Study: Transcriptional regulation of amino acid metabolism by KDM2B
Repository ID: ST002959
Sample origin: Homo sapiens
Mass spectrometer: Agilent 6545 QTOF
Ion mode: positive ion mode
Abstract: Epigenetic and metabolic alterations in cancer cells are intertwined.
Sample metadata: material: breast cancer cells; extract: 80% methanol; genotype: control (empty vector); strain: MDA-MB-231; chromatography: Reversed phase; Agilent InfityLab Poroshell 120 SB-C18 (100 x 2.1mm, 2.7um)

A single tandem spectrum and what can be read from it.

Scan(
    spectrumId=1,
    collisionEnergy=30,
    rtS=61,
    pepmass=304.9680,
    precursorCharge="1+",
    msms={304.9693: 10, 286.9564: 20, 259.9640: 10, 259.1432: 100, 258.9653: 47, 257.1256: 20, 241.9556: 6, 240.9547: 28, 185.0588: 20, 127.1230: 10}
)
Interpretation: Likely inorganic or metal-containing ion. Confidence 0.80.
